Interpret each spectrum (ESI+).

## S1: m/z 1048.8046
239.2349 29 C16H31O+
337.2748 27 C21H37O3+
415.2677 100 C22H39O7+
416.2770 22
439.2609 7 C31H35O2+
575.5197 6
599.5097 10
600.4944 9
617.4981 12 C35H69O8+
1048.7889 14
Identity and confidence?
[M+NH4]+ of C61H106O12; a weak lead is CCCCCC=CCC=CCCCCCCCC(=O)OCC(COC1OC(C(=O)O)C(O)C(O)C1OC(=O)CCCCCCCCCCCCCCC)OC(=O)CCCCCCCC=CCC=CCCCCC or something close to it. Estimated probability 0.60. Eluted at 6.2 min. CE 20.
Candidates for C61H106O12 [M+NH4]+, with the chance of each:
CCCCCC=CCC=CCCCCCCCC(=O)OCC(COC1OC(C(=O)O)C(O)C(O)C1OC(=O)CCCCCCCCCCCCCCC)OC(=O)CCCCCCCC=CCC=CCCCCC (0.60)
something else (0.40)

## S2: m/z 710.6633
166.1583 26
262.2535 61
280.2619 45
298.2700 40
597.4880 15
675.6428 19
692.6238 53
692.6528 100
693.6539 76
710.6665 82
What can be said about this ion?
A weak lead: Cer 44:1;O4, C44H87NO5, [M+H]+. Eluted at 6.2 min. CE 20.

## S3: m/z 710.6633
245.2233 10
262.2538 51 C18H32N+
280.2621 35 C18H34NO+
281.2640 10
298.2708 14
674.6241 18
674.6614 11
692.6514 100 C44H86NO4+
693.6576 62
710.6671 63 C44H88NO5+ (precursor)
What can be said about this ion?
C44H88NO5+; most likely C44H87NO5 as [M+H]+. No structure assigned. Class: Sphingolipids. Estimated probability 0.95. Eluted at 6.2 min. CE 20.

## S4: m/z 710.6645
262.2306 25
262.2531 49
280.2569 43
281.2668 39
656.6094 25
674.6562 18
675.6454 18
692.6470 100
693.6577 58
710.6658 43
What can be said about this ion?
Ion formula probably C44H88NO5+. A better scan would help confirm this. Eluted at 6.2 min. CE 20.

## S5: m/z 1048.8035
239.2351 49 C16H31O+
240.2395 8
313.2671 17
337.2715 38 C21H37O3+
358.2254 11 C18H32NO6+
415.2679 100 C22H39O7+
416.2761 13
439.2641 19 C31H35O2+
575.4988 14
1048.8041 27 C61H110NO12+ (precursor)
Best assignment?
C61H110NO12+; most likely C61H106O12 as [M+NH4]+. No structure assigned. Class: Organooxygen compounds. Estimated probability 0.89. Eluted at 6.2 min. CE 20.
Candidates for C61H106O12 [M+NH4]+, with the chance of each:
CCCCCC=CCC=CCCCCCCCC(=O)OCC(COC1OC(C(=O)O)C(O)C(O)C1OC(=O)CCCCCCCC=CCC=CCCCCC)OC(=O)CCCCCCCCCCCCCCC (0.14)
CCCCCC=CCC=CCCCCCCCC(=O)OCC(COC1OC(C(=O)O)C(O)C(O)C1OC(=O)CCCCCCCCCCCCCCC)OC(=O)CCCCCCCC=CCC=CCCCCC (0.06)
something else (0.80)

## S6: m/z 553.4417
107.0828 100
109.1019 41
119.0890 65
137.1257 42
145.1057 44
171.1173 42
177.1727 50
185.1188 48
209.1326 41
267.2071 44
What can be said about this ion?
Ion formula probably C40H57O+. A better scan would help confirm this. Some main peaks are unassigned, so the spectrum may be mixed. Eluted at 6.2 min. CE 20.

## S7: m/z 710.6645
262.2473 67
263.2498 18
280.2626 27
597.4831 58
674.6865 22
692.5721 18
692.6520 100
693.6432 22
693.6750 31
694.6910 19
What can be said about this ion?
A weak lead: Cer 44:1;O4, C44H87NO5, [M+H]+. Eluted at 6.2 min. CE 20.

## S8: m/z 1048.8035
239.2291 20
239.2415 31
337.2776 43
347.2546 25
415.2423 60 C32H31+
415.2684 96 C22H39O7+
416.2686 19
439.2505 100
439.2707 33 C24H39O7+
575.5093 35
What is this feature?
The ion is C61H110NO12+. A better scan would help confirm this. Estimated probability 0.91. Eluted at 6.2 min. CE 20.

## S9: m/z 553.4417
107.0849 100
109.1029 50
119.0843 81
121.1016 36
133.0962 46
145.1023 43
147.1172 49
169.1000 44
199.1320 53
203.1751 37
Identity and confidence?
Ion formula probably C40H57O+. A better scan would help confirm this. Some main peaks are unassigned, so the spectrum may be mixed. Eluted at 6.2 min. CE 20.

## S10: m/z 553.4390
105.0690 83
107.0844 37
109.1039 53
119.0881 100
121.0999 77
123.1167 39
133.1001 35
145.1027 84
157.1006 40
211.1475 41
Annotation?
Ion formula probably C40H57O+. A better scan would help confirm this. Some main peaks are unassigned, so the spectrum may be mixed. Eluted at 6.3 min. CE 20.

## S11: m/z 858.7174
184.0685 9
203.1841 11
287.2693 8
299.2698 17
391.2823 12 C24H39O4+
397.3795 100 C29H49+
397.3950 43
398.3648 24 C24H48NO3+
398.3896 20
423.3816 12 C27H51O3+
What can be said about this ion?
Ion formula probably C53H96NO7+. Class: Steroids and steroid derivatives. Estimated probability 0.85. Eluted at 6.3 min. CE 20.

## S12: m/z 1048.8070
239.2392 55
263.2426 20
313.2679 31
337.2700 26
367.2453 23
415.2581 100
416.2788 16 C25H38NO4+
439.2461 17 C27H35O5+
439.2670 23
1048.7937 49 C61H110NO12+ (precursor)
Best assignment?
The ion is C61H110NO12+. A better scan would help confirm this. Estimated probability 0.91. Eluted at 6.3 min. CE 20.

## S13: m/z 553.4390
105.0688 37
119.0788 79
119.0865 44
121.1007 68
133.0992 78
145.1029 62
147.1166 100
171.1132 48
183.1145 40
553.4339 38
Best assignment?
Ion formula probably C40H57O+. Some main peaks are unassigned, so the spectrum may be mixed. Eluted at 6.3 min. CE 20.

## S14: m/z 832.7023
135.1252 7
151.1462 8
243.2132 13
384.3777 7
397.3834 100 C29H49+
398.3648 13 C24H48NO3+
398.3855 26
401.2939 11
402.2925 10
691.7071 8 C50H91+
What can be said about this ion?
[M+NH4]+ of C51H90O7; probably Sitoindoside I, CCCCCCCCCCCCCCCC(=O)OCC1OC(OC2CCC3(C)C(=CCC4C3CCC3(C)C(C(C)CCC(CC)C(C)C)CCC43)C2)C(O)C(O)C1O or a near isomer. Estimated probability 0.82. Eluted at 6.3 min. CE 20.
Candidates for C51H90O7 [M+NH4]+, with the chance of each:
Sitoindoside I, CCCCCCCCCCCCCCCC(=O)OCC1OC(OC2CCC3(C)C(=CCC4C3CCC3(C)C(C(C)CCC(CC)C(C)C)CCC43)C2)C(O)C(O)C1O (0.23)
CCC(CCC(C)C1CCC2C3CC=C4CC(OC5OC(COC(=O)CCCCCCCCCCCCC(C)C)C(O)C(O)C5O)CCC4(C)C3CCC12C)C(C)C (0.07)
CCCCCCCCCCCCCCCC(=O)OC1C(OC2CCC3(C)C(=CCC4C3CCC3(C)C(C(C)CCC(CC)C(C)C)CCC43)C2)OC(CO)C(O)C1O (0.05)
CCCCCCCCCCCCCCCC(=O)OC1C(O)C(CO)OC(OC2CCC3(C)C(=CCC4C3CCC3(C)C(C(C)CCC(CC)C(C)C)CCC43)C2)C1O (0.05)
CCCCCCCCCCCCCCCC(=O)OC1C(CO)OC(OC2CCC3(C)C(=CCC4C3CCC3(C)C(C(C)CCC(CC)C(C)C)CCC43)C2)C(O)C1O (0.04)
something else (0.56)

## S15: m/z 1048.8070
105.0704 100 C8H9+
239.2390 49 C16H31O+
304.2390 40
313.2692 53
337.2835 36
415.2584 54
415.2788 80
421.2413 43 C20H37O9+
439.2577 37
439.2726 91
Best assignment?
The ion is C61H110NO12+. A better scan would help confirm this. Estimated probability 0.91. Eluted at 6.3 min. CE 20.

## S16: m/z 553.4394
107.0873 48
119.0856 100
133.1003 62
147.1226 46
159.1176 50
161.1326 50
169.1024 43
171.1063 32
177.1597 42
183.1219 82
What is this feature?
Ion formula probably C40H57O+. Some main peaks are unassigned, so the spectrum may be mixed. Eluted at 6.3 min. CE 20.

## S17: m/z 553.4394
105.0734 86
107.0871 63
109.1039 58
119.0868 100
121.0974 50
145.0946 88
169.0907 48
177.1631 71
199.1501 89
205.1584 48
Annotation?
Ion formula probably C40H57O+. A better scan would help confirm this. Some main peaks are unassigned, so the spectrum may be mixed. Eluted at 6.3 min. CE 20.

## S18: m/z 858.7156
147.1165 14 C11H15+
161.1308 13
184.0722 20
231.1755 14 C16H23O+
299.2797 17
397.3642 65 C25H49O3+
397.3862 100 C29H49+
398.3898 39
409.3042 17
411.2860 20 C27H39O3+
What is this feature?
C53H96NO7+; most likely C53H92O7 as [M+NH4]+. No structure assigned. Class: Steroids and steroid derivatives. Estimated probability 0.88. Eluted at 6.3 min. CE 20.
Candidates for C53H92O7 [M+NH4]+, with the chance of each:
Sitoindoside II, CCCCCCCCC=CCCCCCCCC(=O)OCC1OC(OC2CCC3(C)C(=CCC4C3CCC3(C)C(C(C)CCC(CC)C(C)C)CCC43)C2)C(O)C(O)C1O (0.26)
CCCCCCCCCC=CCCCCCCCC(=O)OCC1OC(OC2CCC3(C)C(=CCC4C3CCC3(C)C(C(C)CCC(C)C(C)C)CCC43)C2)C(O)C(O)C1O (0.06)
CCCCCCCCCCCCCCCCCCC(=O)OCC1OC(OC2CCC3(C)C(=CCC4C3CCC3(C)C(C(C)C=CC(C)C(C)C)CCC43)C2)C(O)C(O)C1O (0.04)
something else (0.64)

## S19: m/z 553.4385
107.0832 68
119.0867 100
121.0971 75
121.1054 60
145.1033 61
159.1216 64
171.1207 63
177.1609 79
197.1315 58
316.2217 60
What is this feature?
Ion formula probably C40H57O+. A better scan would help confirm this. Some main peaks are unassigned, so the spectrum may be mixed. Eluted at 6.3 min. CE 20.

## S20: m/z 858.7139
137.1315 8 C10H17+
147.1185 9
149.1373 8
173.1375 10
184.0714 11
193.1976 7
391.2828 8 C24H39O4+
397.3804 100 C29H49+
398.3834 24
401.2996 8
Which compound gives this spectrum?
C53H96NO7+; most likely C53H92O7 as [M+NH4]+. No structure assigned. Estimated probability 0.83. Eluted at 6.3 min. CE 20.
Candidates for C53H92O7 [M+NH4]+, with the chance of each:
Sitoindoside II, CCCCCCCCC=CCCCCCCCC(=O)OCC1OC(OC2CCC3(C)C(=CCC4C3CCC3(C)C(C(C)CCC(CC)C(C)C)CCC43)C2)C(O)C(O)C1O (0.22)
CCCCCCCCCC=CCCCCCCCC(=O)OCC1OC(OC2CCC3(C)C(=CCC4C3CCC3(C)C(C(C)CCC(C)C(C)C)CCC43)C2)C(O)C(O)C1O (0.05)
CC=C(CCC(C)C1CCC2C3CC=C4CC(OC5OC(COC(=O)CCCCCCCCCCCCCCCCC)C(O)C(O)C5O)CCC4(C)C3CCC12C)C(C)C (0.03)
something else (0.70)

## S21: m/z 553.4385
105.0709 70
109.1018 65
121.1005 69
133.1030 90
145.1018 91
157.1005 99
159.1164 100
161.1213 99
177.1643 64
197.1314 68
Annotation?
Ion formula probably C40H57O+. A better scan would help confirm this. Some main peaks are unassigned, so the spectrum may be mixed. Eluted at 6.3 min. CE 20.

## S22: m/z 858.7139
147.1092 6
149.1316 7 C11H17+
161.1310 10
167.1478 19
184.0728 20
397.3817 100 C29H49+
398.3821 22
398.4043 13
423.3737 11
423.3969 14 C31H51+
Which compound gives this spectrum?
C53H96NO7+; most likely C53H92O7 as [M+NH4]+. No structure assigned. Class: Steroids and steroid derivatives. Estimated probability 0.83. Eluted at 6.3 min. CE 20.
Candidates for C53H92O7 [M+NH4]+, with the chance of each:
Sitoindoside II, CCCCCCCCC=CCCCCCCCC(=O)OCC1OC(OC2CCC3(C)C(=CCC4C3CCC3(C)C(C(C)CCC(CC)C(C)C)CCC43)C2)C(O)C(O)C1O (0.30)
CCCCCCCCCC=CCCCCCCCC(=O)OCC1OC(OC2CCC3(C)C(=CCC4C3CCC3(C)C(C(C)CCC(C)C(C)C)CCC43)C2)C(O)C(O)C1O (0.04)
something else (0.66)

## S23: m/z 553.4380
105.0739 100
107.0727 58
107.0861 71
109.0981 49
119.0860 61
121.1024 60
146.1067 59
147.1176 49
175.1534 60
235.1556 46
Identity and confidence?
Ion formula probably C40H57O+. A better scan would help confirm this. Some main peaks are unassigned, so the spectrum may be mixed. Eluted at 6.3 min. CE 20.

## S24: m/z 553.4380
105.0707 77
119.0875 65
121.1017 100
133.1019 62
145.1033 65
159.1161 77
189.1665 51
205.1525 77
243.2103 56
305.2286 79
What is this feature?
Ion formula probably C40H57O+. A better scan would help confirm this. Some main peaks are unassigned, so the spectrum may be mixed. Eluted at 6.3 min. CE 20.

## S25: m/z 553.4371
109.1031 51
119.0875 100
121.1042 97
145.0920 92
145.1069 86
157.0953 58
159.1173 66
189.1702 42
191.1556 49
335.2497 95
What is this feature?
Ion formula probably C40H57O+. A better scan would help confirm this. Some main peaks are unassigned, so the spectrum may be mixed. Eluted at 6.3 min. CE 20.

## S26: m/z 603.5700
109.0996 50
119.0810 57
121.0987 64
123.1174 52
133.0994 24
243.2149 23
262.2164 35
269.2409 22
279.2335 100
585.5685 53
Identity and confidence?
By mass alone: 123.1174 C9H15+. No formula scored well. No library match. Eluted at 6.3 min. CE 20.

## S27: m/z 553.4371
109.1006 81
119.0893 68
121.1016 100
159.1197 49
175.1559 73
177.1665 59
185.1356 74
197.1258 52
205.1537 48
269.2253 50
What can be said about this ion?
Ion formula probably C40H57O+. A better scan would help confirm this. Some main peaks are unassigned, so the spectrum may be mixed. Eluted at 6.4 min. CE 20.

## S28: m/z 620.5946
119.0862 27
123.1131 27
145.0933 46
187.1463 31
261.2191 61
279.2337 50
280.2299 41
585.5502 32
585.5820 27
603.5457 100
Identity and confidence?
By mass alone: 119.0862 C9H11+. No formula scored well. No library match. Eluted at 6.4 min. CE 20.

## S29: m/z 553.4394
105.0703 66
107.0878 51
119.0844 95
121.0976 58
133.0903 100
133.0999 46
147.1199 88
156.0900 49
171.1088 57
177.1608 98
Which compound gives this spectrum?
Ion formula probably C40H57O+. A better scan would help confirm this. Some main peaks are unassigned, so the spectrum may be mixed. Eluted at 6.4 min. CE 20.

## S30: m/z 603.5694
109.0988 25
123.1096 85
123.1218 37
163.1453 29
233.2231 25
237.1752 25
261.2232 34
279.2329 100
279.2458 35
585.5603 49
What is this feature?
Neutral losses: H2O to 585.5603. No formula scored well. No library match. Eluted at 6.4 min. CE 20.

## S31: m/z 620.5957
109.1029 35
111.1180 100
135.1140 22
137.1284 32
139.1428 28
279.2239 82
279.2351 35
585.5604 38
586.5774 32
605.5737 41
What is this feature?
Neutral losses: H2O + NH3 to 585.5604. By mass alone: 111.1180 C8H15+. No formula scored well. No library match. Eluted at 6.4 min. CE 20.

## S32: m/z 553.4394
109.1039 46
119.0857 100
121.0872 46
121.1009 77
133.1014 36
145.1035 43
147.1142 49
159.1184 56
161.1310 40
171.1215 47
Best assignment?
The ion is C40H57O+. A better scan would help confirm this. Some main peaks are unassigned, so the spectrum may be mixed. Eluted at 6.4 min. CE 20.

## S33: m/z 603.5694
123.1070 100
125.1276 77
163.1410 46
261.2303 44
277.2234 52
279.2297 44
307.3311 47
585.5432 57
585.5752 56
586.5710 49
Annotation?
No formula scored well. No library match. Eluted at 6.4 min. CE 20.

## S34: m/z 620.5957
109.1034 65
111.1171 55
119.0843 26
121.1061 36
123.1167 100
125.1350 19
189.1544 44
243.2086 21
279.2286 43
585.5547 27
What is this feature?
Ion formula probably C40H78NO3+. Eluted at 6.4 min. CE 20.

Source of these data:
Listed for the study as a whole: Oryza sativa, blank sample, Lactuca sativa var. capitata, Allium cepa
Acquired on: Waters Xevo G2 Q-Tof
Run details: growth med: soil (promix and vermiculite); tissue: leaf, stem; organism: Lactuca sativa var. crispa
Title: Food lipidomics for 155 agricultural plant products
